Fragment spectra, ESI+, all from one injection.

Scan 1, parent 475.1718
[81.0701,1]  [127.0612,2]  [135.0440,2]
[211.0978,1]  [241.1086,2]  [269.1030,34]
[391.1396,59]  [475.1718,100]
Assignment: Not annotated. Eluted at 6.8 min.

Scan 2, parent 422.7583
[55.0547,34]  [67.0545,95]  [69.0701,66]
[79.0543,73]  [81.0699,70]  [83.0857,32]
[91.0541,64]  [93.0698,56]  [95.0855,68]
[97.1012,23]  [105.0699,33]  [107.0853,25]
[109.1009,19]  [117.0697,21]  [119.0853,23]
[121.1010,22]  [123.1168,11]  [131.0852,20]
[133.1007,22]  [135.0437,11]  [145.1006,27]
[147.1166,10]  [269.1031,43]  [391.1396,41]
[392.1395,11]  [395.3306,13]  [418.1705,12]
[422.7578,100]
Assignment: Fragments with one fitting formula: 147.1166 C11H15+, 145.1006 C11H13+, 133.1007 C10H13+, 131.0852 C10H11+, 123.1168 C9H15+, 121.1010 C9H13+, 119.0853 C9H11+, 117.0697 C9H9+, 109.1009 C8H13+, 107.0853 C8H11+, 105.0699 C8H9+, 97.1012 C7H13+, 95.0855 C7H11+, 93.0698 C7H9+, 91.0541 C7H7+, 83.0857 C6H11+, 81.0699 C6H9+, 79.0543 C6H7+, 69.0701 C5H9+, 67.0545 C5H7+. Often a marker: 91.0541 (benzyl or tropylium); isomers are possible. Eluted at 6.8 min.

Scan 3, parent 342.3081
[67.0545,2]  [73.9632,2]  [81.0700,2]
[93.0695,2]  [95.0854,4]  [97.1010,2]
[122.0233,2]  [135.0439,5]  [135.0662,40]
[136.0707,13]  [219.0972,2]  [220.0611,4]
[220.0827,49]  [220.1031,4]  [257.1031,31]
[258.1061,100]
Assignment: The ion is C21H41O3+. The selected precursor is its M+1 isotope peak. Eluted at 7.9 min.

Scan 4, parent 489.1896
[90.9763,6]  [96.0553,4] [C4H6N3+]  [269.1024,24] [C14H13N4O2+]
[391.1402,31] [C24H20N2NaO2+ (C4H6N2O lost)]  [489.1873,100] [C28H26N4NaO3+ (precursor)]
Assignment: Best ion formula, uncertain: C28H26N4NaO3+. Eluted at 8.3 min.

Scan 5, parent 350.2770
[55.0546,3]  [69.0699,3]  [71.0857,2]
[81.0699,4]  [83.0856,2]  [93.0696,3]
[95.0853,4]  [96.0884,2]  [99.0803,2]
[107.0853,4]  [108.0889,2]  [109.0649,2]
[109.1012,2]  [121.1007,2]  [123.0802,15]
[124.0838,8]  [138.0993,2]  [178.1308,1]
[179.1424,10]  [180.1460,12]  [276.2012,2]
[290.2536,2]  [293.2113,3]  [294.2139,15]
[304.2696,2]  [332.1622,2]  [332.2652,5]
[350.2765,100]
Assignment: The ion is C22H37O3+. The selected precursor is its M+1 isotope peak. Eluted at 8.4 min.

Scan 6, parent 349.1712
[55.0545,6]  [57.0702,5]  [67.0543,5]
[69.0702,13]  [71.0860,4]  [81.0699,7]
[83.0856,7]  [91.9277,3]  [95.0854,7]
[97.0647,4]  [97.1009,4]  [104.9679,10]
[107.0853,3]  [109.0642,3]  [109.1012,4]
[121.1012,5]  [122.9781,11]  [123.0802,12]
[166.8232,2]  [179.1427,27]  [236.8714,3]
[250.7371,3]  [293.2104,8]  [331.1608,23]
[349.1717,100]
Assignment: Ranked ion formulas (unconfirmed): C22H22FN2O+, score 0.65; C13H25N4O7+, score 0.33. Top candidate: [M+H]+ of C22H21FN2O. If C22H22FN2O+: fragments: 331.1608 C22H20FN2+, 123.0802 C8H11O+, 109.1012 C8H13+, 109.0642 C7H9O+, 107.0853 C8H11+, 97.1009 C7H13+, 97.0647 C6H9O+, 95.0854 C7H11+, 83.0856 C6H11+, 81.0699 C6H9+, 71.0860 C5H11+, 69.0702 C5H9+, 67.0543 C5H7+, 57.0702 C4H9+, 55.0545 C4H7+. Losses from the precursor: H2O to 331.1608. Eluted at 9.2 min.

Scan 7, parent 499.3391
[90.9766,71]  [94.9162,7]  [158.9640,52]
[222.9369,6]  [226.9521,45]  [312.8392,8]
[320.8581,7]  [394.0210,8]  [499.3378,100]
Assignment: Best ion formula, uncertain: C29H48NaO5+. This ion alone may not settle the call. Some main peaks are unassigned, so the spectrum may be mixed. Eluted at 9.7 min.

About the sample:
Source given for the study: environmental samples
Instrument: Q Exactive
Method: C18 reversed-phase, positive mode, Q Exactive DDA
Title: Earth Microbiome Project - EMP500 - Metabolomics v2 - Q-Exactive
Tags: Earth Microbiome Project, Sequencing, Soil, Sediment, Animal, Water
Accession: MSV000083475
